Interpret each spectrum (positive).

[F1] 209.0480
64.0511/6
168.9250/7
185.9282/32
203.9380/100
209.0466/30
Reads as inorganic or metal-containing ion. This scan alone may not settle the call. Estimated probability 0.78. Observed at 311 s.

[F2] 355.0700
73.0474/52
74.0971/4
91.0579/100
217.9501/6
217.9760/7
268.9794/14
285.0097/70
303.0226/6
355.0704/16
Reads as siloxane background ion. Estimated probability 0.95. Observed at 323 s.

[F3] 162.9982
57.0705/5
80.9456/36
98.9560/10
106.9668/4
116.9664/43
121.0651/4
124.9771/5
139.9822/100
Reads as inorganic or metal-containing ion. Estimated probability 0.80. Observed at 326 s.

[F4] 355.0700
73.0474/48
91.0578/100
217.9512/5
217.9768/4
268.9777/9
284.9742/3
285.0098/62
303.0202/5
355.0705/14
Reads as siloxane background ion. Estimated probability 0.95. Observed at 318 s.

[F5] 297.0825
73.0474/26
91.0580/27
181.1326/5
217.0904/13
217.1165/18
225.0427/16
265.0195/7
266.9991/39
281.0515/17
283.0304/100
Likely iron adduct ion: FeC10H25O4S+. Estimated probability 0.68. Observed at 313 s.

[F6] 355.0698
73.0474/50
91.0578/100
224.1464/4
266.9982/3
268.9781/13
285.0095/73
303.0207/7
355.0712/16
Reads as siloxane background ion. Estimated probability 0.95. Observed at 306 s.

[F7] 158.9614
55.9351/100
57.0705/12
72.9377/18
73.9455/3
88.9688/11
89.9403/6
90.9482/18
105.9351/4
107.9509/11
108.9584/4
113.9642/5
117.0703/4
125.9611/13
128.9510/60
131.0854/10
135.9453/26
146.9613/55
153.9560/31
Reads as inorganic or metal-containing ion. Estimated probability 0.80. Observed at 324 s.

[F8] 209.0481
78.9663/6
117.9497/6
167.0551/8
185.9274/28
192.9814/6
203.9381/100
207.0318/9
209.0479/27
Reads as inorganic or metal-containing ion. Estimated probability 0.80. Observed at 322 s.

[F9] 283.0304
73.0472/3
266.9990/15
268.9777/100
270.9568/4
Reads as inorganic or metal-containing ion. Estimated probability 0.80. Observed at 323 s.

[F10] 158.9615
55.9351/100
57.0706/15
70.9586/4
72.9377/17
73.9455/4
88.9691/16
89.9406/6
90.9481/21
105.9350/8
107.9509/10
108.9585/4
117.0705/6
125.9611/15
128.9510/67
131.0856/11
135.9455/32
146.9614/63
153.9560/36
Reads as inorganic or metal-containing ion. Estimated probability 0.80. Observed at 318 s.

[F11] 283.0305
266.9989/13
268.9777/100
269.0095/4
Reads as inorganic or metal-containing ion. Estimated probability 0.80. Observed at 318 s.

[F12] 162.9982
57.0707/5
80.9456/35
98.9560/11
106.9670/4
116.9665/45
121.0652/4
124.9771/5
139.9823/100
Reads as inorganic or metal-containing ion. Estimated probability 0.80. Observed at 321 s.

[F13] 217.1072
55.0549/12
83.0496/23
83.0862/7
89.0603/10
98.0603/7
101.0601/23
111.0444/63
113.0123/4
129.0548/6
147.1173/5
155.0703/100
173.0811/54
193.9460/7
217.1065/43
[M+H]+ of C10H16O5; best candidate, uncertain: Lactone G (AA-DEG), O=C1CCCCC(=O)OCCOCCO1. Estimated probability 0.61. Observed at 321 s.
Structure candidates for C10H16O5 [M+H]+, most likely first: 0.61 Lactone G (AA-DEG), O=C1CCCCC(=O)OCCOCCO1 | 0.39 other
Peak assignments: 55.0549: C4H7+ (loss of C6H10O5) | 83.0496: C5H7O+ (loss of C5H10O4) | 83.0862: C6H11+ (loss of C4H6O5) | 89.0603: C4H9O2+ (loss of C6H8O3) | 101.0601: C5H9O2+ (loss of C5H8O3) | 111.0444: C6H7O2+ (loss of C4H10O3) | 129.0548: C6H9O3+ (loss of C4H8O2) | 155.0703: C8H11O3+ (loss of C2H6O2) | 173.0811: C8H13O4+ (loss of C2H4O) | 217.1065: precursor

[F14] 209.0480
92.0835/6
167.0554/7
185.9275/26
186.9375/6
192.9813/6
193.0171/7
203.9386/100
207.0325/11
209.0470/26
Reads as inorganic or metal-containing ion. Estimated probability 0.80. Observed at 306 s.

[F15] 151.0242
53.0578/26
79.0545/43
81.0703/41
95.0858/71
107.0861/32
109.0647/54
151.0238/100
Ion formula probably C4H7O6+. May be an in-source fragment. Much of the strong signal is not assigned to this ion. Observed at 325 s.

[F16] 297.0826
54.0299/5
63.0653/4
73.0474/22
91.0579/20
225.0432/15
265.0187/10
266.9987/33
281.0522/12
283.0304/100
Likely iron adduct ion: FeC10H25O4S+. Estimated probability 0.68. Observed at 319 s.

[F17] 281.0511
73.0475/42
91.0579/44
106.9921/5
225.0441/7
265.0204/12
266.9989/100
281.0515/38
Reads as siloxane background ion. Estimated probability 0.95. Observed at 312 s.

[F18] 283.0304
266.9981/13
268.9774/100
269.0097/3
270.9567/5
Reads as inorganic or metal-containing ion. Estimated probability 0.80. Observed at 311 s.

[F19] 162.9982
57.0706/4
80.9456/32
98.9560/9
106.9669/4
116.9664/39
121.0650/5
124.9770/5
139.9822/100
Reads as inorganic or metal-containing ion. Estimated probability 0.80. Observed at 310 s.

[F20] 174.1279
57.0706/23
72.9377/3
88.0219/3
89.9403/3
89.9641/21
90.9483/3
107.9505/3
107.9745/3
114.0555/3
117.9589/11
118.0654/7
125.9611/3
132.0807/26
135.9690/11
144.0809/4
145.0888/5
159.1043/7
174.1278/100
[M+H]+ of C12H15N; best candidate, uncertain: 2,2,4-Trimethyl-1,2-dihydroquinoline, CC1=CC(C)(C)Nc2ccccc21. Estimated probability 0.64. Observed at 322 s.
Structure candidates for C12H15N [M+H]+, most likely first: 0.64 2,2,4-Trimethyl-1,2-dihydroquinoline, CC1=CC(C)(C)Nc2ccccc21 | 0.06 3-tert-butyl-1H-indole, CC(C)(C)c1c[nH]c2ccccc12 | 0.04 2-tert-butyl-3H-indole, CC(C)(C)C1=Nc2ccccc2C1 | 0.26 other
Peak assignments: 57.0706: C4H9+ (loss of C8H7N) | 118.0654: C8H8N+ (loss of C4H8) | 132.0807: C9H10N+ (loss of C3H6) | 144.0809: C10H10N+ (loss of C2H6) | 145.0888: C10H11N+• | 159.1043: C11H13N+• | 174.1278: precursor

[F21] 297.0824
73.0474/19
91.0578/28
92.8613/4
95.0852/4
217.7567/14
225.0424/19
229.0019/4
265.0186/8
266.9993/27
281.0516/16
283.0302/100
Likely iron adduct ion: FeC10H25O4S+. Estimated probability 0.68. Observed at 324 s.

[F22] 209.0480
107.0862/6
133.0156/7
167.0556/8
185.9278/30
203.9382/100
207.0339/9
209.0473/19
Reads as inorganic or metal-containing ion. Estimated probability 0.80. Observed at 328 s.

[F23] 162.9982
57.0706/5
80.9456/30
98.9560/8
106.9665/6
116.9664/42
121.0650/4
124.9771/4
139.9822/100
Reads as inorganic or metal-containing ion. Estimated probability 0.80. Observed at 316 s.

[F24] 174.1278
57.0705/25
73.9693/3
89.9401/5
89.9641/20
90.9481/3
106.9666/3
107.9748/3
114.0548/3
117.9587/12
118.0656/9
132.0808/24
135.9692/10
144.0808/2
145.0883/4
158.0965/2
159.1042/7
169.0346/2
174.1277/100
[M+H]+ of C12H15N; best candidate, uncertain: 2,2,4-Trimethyl-1,2-dihydroquinoline, CC1=CC(C)(C)Nc2ccccc21. Estimated probability 0.64. Observed at 311 s.
Structure candidates for C12H15N [M+H]+, most likely first: 0.64 2,2,4-Trimethyl-1,2-dihydroquinoline, CC1=CC(C)(C)Nc2ccccc21 | 0.06 3-tert-butyl-1H-indole, CC(C)(C)c1c[nH]c2ccccc12 | 0.04 2-tert-butyl-3H-indole, CC(C)(C)C1=Nc2ccccc2C1 | 0.26 other
Peak assignments: 57.0705: C4H9+ (loss of C8H7N) | 118.0656: C8H8N+ (loss of C4H8) | 132.0808: C9H10N+ (loss of C3H6) | 144.0808: C10H10N+ (loss of C2H6) | 145.0883: C10H11N+• | 158.0965: C11H12N+ (loss of CH4) | 159.1042: C11H13N+• | 174.1277: precursor

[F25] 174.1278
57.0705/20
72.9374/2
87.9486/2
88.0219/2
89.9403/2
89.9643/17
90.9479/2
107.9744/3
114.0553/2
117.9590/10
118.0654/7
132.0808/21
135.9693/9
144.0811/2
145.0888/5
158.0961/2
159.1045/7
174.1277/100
[M+H]+ of C12H15N; best candidate, uncertain: 2,2,4-Trimethyl-1,2-dihydroquinoline, CC1=CC(C)(C)Nc2ccccc21. Estimated probability 0.65. Observed at 327 s.
Structure candidates for C12H15N [M+H]+, most likely first: 0.65 2,2,4-Trimethyl-1,2-dihydroquinoline, CC1=CC(C)(C)Nc2ccccc21 | 0.06 3-tert-butyl-1H-indole, CC(C)(C)c1c[nH]c2ccccc12 | 0.04 2-tert-butyl-3H-indole, CC(C)(C)C1=Nc2ccccc2C1 | 0.25 other
Peak assignments: 57.0705: C4H9+ (loss of C8H7N) | 118.0654: C8H8N+ (loss of C4H8) | 132.0808: C9H10N+ (loss of C3H6) | 144.0811: C10H10N+ (loss of C2H6) | 145.0888: C10H11N+• | 158.0961: C11H12N+ (loss of CH4) | 159.1045: C11H13N+• | 174.1277: precursor

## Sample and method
Instrument: Q Exactive HF
Sample metadata: run type: blank; method: C18 reverse phase, positive ESI, Q Exactive HF
Data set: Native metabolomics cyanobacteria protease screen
